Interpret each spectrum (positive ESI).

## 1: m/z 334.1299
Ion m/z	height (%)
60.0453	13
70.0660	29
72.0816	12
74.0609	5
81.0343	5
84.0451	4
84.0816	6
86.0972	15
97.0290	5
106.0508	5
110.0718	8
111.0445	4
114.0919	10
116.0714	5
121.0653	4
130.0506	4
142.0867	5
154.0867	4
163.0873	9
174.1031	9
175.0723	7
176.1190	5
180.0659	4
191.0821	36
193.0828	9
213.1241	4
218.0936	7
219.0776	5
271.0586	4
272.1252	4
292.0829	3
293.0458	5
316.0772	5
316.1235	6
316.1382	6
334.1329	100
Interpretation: Low-mass fragments fit 174.1031 C10H12N3+, 154.0867 C8H12NO2+, 142.0867 C7H12NO2+, 130.0506 C5H8NO3+, 121.0653 C8H9O+, 116.0714 C5H10NO2+, 114.0919 C6H12NO+, 111.0445 C6H7O2+, 110.0718 C5H8N3+, 106.0508 C3H8NO3+, 97.0290 C5H5O2+, 86.0972 C5H12N+, 84.0816 C5H10N+, 84.0451 C4H6NO+, 81.0343 C5H5O+, 74.0609 C3H8NO+, 72.0816 C4H10N+, 70.0660 C4H8N+. Formula candidates: C18H16N5O2+ (score 0.12, explains 73%). Retention time: 351 s.

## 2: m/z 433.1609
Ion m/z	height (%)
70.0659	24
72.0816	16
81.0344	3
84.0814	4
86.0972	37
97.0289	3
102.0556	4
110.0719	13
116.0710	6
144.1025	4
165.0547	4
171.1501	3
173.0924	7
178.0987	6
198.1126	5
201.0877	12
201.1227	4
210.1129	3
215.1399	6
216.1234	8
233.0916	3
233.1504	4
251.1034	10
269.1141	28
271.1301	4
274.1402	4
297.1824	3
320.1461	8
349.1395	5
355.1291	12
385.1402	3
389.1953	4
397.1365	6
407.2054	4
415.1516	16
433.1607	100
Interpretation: Losses from the precursor: H2O to 415.1516. Low-mass fragments fit 173.0924 C7H13N2O3+, 171.1501 C9H19N2O+, 144.1025 C7H14NO2+, 116.0710 C5H10NO2+, 110.0719 C5H8N3+, 102.0556 C4H8NO2+, 97.0289 C5H5O2+, 86.0972 C5H12N+, 84.0814 C5H10N+, 81.0344 C5H5O+, 72.0816 C4H10N+, 70.0659 C4H8N+. Retention time: 351 s.

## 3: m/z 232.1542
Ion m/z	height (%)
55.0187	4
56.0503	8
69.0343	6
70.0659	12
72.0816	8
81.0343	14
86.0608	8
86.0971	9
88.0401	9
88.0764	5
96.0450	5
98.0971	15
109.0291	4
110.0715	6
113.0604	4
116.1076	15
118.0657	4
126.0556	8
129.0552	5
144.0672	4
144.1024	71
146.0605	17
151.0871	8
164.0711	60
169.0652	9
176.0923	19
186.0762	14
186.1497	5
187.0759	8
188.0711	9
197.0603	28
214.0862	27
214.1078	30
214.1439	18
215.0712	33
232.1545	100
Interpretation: The ion is C11H22NO4+. Retention time: 351 s.

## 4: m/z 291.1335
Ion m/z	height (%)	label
70.0659	62	C4H8N+
72.0816	7	C4H10N+
86.0972	9	C5H12N+
96.0453	6	C5H6NO+ loss of C10H13NO3
97.0291	8	C5H5O2+ loss of C10H14N2O2
140.0348	10	C6H6NO3+ loss of C9H13NO
141.0382	7
143.0582	6
144.1024	13	C7H14NO2+ loss of C8H5NO2
152.0699	8
153.0746	9
162.0912	9	C10H12NO+ loss of C5H7NO3
163.0872	11	C9H11N2O+ loss of C6H8O3
166.0504	56	C8H8NO3+ loss of C7H11NO
167.0542	64
168.0620	17
176.0711	9	C10H10NO2+ loss of C5H9NO2
177.0745	14
194.0812	7	C10H12NO3+ loss of C5H7NO
195.0851	10
205.0741	52	C11H11NO3+•
213.1031	15	C13H13N2O+ loss of C2H6O3
229.0974	6	C13H13N2O2+ loss of C2H6O2
231.0854	9
231.1137	32	C13H15N2O2+ loss of C2H4O2
244.0972	5	C14H14NO3+ loss of CH5NO
245.0933	9	C13H13N2O3+ loss of C2H6O
245.1289	9	C14H17N2O2+ loss of CH2O2
245.1538	5
246.1128	6	C14H16NO3+ loss of CH3NO
249.1240	5	C13H17N2O3+ loss of C2H2O
255.1116	9
261.1240	9	C14H17N2O3+ loss of CH2O
273.0911	10
273.1220	50
291.1362	100	C15H19N2O4+ (precursor)
Interpretation: Ion formula probably C15H19N2O4+. This scan alone may not settle the call. Retention time: 352 s.

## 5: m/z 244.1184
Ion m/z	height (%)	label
70.0659	100	C4H8N+ loss of C7H10O5
72.0817	7	C4H10N+ loss of C7H8O5
84.0453	8	C4H6NO+ loss of C7H12O4
84.0813	7	C5H10N+ loss of C6H8O5
86.0609	7	C4H8NO+ loss of C7H10O4
86.0971	14	C5H12N+ loss of C6H6O5
97.0292	8	C5H5O2+ loss of C6H13NO3
100.0764	16	C5H10NO+ loss of C6H8O4
112.0762	10	C6H10NO+ loss of C5H8O4
116.0709	6	C5H10NO2+ loss of C6H8O3
120.0812	8	C8H10N+ loss of C3H8O5
130.0503	11	C5H8NO3+ loss of C6H10O2
147.0768	9
154.0866	10	C8H12NO2+ loss of C3H6O3
165.1027	34
166.0866	7	C9H12NO2+ loss of C2H6O3
180.0658	6	C9H10NO3+ loss of C2H8O2
181.0975	7
184.0605	6	C8H10NO4+ loss of C3H8O
190.1058	12
196.0977	10	C10H14NO3+ loss of CH4O2
198.0727	5
198.0918	8
198.1128	6	C10H16NO3+ loss of CH2O2
198.1304	8
200.0921	13	C9H14NO4+ loss of C2H4O
202.0866	12
208.0969	22	C11H14NO3+ loss of 2 H2O
208.1167	13
226.0700	10
226.1072	16
226.1270	14
226.1454	13
227.1027	5
227.1660	24
244.1185	23	C11H18NO5+ (precursor)
Interpretation: Ion formula probably C11H18NO5+. This scan alone may not settle the call. Retention time: 353 s.

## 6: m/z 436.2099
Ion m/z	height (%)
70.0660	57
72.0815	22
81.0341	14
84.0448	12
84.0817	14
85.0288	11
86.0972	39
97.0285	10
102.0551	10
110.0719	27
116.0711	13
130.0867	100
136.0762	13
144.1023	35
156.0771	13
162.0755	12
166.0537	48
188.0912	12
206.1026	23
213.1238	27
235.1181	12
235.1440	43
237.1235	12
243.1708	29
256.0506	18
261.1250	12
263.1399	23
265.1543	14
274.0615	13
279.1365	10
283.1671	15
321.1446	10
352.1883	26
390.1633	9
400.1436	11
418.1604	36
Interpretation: Low-mass fragments fit 156.0771 C6H10N3O2+, 144.1023 C7H14NO2+, 136.0762 C8H10NO+, 130.0867 C6H12NO2+, 116.0711 C5H10NO2+, 110.0719 C5H8N3+, 102.0551 C4H8NO2+, 97.0285 C5H5O2+, 86.0972 C5H12N+, 85.0288 C4H5O2+, 84.0817 C5H10N+, 84.0448 C4H6NO+, 81.0341 C5H5O+, 72.0815 C4H10N+, 70.0660 C4H8N+. Retention time: 354 s.

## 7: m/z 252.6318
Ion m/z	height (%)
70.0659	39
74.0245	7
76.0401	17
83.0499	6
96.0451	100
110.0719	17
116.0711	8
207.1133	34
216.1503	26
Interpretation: Unknown. Retention time: 354 s.

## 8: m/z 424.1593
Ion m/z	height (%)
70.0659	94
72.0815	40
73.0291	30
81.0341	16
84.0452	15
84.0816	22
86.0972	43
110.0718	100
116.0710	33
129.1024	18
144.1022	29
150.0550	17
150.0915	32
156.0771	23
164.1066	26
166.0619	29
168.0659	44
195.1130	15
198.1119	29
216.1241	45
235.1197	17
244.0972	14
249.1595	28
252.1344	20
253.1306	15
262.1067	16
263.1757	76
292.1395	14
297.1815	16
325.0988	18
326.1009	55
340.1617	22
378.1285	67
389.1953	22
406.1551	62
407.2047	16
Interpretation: Losses from the precursor: C6H12O6 to 244.0972. Low-mass fragments fit 156.0771 C6H10N3O2+, 144.1022 C7H14NO2+, 129.1024 C6H13N2O+, 116.0710 C5H10NO2+, 110.0718 C5H8N3+, 86.0972 C5H12N+, 84.0816 C5H10N+, 84.0452 C4H6NO+, 81.0341 C5H5O+, 73.0291 C3H5O2+, 72.0815 C4H10N+, 70.0659 C4H8N+. Retention time: 355 s.

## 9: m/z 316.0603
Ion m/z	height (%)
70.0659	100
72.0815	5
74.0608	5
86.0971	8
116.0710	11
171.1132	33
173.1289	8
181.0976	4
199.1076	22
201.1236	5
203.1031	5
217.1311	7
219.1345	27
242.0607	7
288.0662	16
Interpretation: Losses from the precursor: CO to 288.0662. Low-mass fragments fit 116.0710 C5H10NO2+, 86.0971 C5H12N+, 72.0815 C4H10N+, 70.0659 C4H8N+. Retention time: 355 s.

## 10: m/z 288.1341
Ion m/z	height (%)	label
70.0659	5	C4H8N+
72.0816	20	C4H10N+
86.0971	39	C5H12N+
108.0450	8	C6H6NO+ loss of C9H12N2O2
124.0397	6	C6H6NO2+ loss of C9H12N2O
126.0553	6	C6H8NO2+ loss of C9H10N2O
130.0505	6	C5H8NO3+ loss of C10H10N2
135.0921	4	C8H11N2+ loss of C7H7NO3
139.0871	4	C7H11N2O+ loss of C8H7NO2
144.1024	4	C7H14NO2+ loss of C8H4N2O
147.0769	6	C5H11N2O3+ loss of C10H7N
161.0716	4	C9H9N2O+ loss of C6H9NO2
165.1027	100	C9H13N2O+ loss of C6H5NO2
172.0190	11
175.1077	7
185.1654	38
190.0295	17
203.0821	6	C11H11N2O2+ loss of C4H7NO
213.1604	4
218.0243	6
224.0504	6
236.0354	5
242.0607	27
270.0565	9
288.1332	33	C15H18N3O3+ (precursor)
Interpretation: Ion formula probably C15H18N3O3+. Retention time: 357 s.

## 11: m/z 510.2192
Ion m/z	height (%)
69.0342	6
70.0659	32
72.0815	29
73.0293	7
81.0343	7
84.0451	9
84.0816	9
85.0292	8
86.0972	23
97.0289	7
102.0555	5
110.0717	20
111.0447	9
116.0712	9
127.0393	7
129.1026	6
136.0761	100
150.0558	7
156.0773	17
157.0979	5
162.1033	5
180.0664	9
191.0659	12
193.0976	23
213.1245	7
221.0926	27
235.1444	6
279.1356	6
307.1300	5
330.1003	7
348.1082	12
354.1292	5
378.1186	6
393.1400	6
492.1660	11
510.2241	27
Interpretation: Low-mass fragments fit 162.1033 C9H12N3+, 157.0979 C7H13N2O2+, 156.0773 C6H10N3O2+, 136.0761 C8H10NO+, 129.1026 C6H13N2O+, 127.0393 C6H7O3+, 116.0712 C5H10NO2+, 111.0447 C6H7O2+, 110.0717 C5H8N3+, 97.0289 C5H5O2+, 86.0972 C5H12N+, 85.0292 C4H5O2+, 84.0816 C5H10N+, 84.0451 C4H6NO+, 81.0343 C5H5O+, 73.0293 C3H5O2+, 72.0815 C4H10N+, 70.0659 C4H8N+, 69.0342 C4H5O+. Retention time: 357 s.

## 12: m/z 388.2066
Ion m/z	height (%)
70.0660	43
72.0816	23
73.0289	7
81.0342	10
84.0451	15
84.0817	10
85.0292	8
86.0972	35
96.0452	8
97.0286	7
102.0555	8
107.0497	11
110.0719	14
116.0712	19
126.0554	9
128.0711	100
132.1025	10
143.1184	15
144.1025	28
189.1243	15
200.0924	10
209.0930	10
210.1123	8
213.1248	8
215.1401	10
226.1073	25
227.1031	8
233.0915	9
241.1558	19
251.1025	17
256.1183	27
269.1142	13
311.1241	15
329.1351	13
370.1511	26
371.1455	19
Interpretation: Losses from the precursor: C3H9N to 329.1351. Low-mass fragments fit 144.1025 C7H14NO2+, 143.1184 C7H15N2O+, 132.1025 C6H14NO2+, 128.0711 C6H10NO2+, 126.0554 C6H8NO2+, 116.0712 C5H10NO2+, 110.0719 C5H8N3+, 107.0497 C7H7O+, 102.0555 C4H8NO2+, 97.0286 C5H5O2+, 96.0452 C5H6NO+, 86.0972 C5H12N+, 85.0292 C4H5O2+, 84.0817 C5H10N+, 84.0451 C4H6NO+, 81.0342 C5H5O+, 73.0289 C3H5O2+, 72.0816 C4H10N+, 70.0660 C4H8N+. Retention time: 357 s.

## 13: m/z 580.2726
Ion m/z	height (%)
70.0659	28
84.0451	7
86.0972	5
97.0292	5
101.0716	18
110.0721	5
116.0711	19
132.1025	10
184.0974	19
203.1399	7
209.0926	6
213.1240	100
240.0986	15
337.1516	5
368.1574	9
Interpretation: Low-mass fragments fit 132.1025 C6H14NO2+, 116.0711 C5H10NO2+, 110.0721 C5H8N3+, 101.0716 C4H9N2O+, 97.0292 C5H5O2+, 86.0972 C5H12N+, 84.0451 C4H6NO+, 70.0659 C4H8N+. Retention time: 358 s.

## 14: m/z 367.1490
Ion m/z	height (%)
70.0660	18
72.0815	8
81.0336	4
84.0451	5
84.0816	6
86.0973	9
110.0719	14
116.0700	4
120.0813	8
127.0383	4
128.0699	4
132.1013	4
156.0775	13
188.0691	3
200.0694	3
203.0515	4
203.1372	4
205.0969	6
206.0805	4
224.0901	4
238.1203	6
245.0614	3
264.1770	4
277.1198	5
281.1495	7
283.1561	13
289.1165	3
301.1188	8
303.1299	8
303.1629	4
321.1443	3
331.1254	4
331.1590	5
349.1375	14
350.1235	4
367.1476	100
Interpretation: Losses from the precursor: NH3 to 350.1235, CH2O2 to 321.1443, C3H2O3 to 281.1495, C6H10O5 to 205.0969. Low-mass fragments fit 156.0775 C6H10N3O2+, 120.0813 C8H10N+, 110.0719 C5H8N3+, 86.0973 C5H12N+, 84.0816 C5H10N+, 84.0451 C4H6NO+, 81.0336 C5H5O+, 72.0815 C4H10N+, 70.0660 C4H8N+. Retention time: 358 s.

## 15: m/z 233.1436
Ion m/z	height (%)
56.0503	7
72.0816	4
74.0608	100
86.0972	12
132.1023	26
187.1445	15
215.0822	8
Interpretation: Low-mass fragments fit 86.0972 C5H12N+, 74.0608 C3H8NO+, 56.0503 C3H6N+. Retention time: 359 s.

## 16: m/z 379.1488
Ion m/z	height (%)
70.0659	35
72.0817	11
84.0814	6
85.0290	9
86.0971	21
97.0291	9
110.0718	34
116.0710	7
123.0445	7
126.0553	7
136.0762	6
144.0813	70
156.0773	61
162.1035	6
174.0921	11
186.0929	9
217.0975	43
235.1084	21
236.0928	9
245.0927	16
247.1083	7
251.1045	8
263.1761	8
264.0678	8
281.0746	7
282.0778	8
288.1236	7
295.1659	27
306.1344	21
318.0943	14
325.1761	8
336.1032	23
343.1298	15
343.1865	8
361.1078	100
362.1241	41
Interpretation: Losses from the precursor: NH3 to 362.1241, 2 H2O to 343.1298, C6H10O5 to 217.0975. Low-mass fragments fit 162.1035 C9H12N3+, 156.0773 C6H10N3O2+, 144.0813 C10H10N+, 136.0762 C8H10NO+, 126.0553 C6H8NO2+, 123.0445 C7H7O2+, 116.0710 C5H10NO2+, 110.0718 C5H8N3+, 97.0291 C5H5O2+, 86.0971 C5H12N+, 85.0290 C4H5O2+, 84.0814 C5H10N+, 72.0817 C4H10N+, 70.0659 C4H8N+. Retention time: 361 s.

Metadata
Source given for the study: cereal vinegar sediment (food)
Instrument: Q Exactive HF-X
This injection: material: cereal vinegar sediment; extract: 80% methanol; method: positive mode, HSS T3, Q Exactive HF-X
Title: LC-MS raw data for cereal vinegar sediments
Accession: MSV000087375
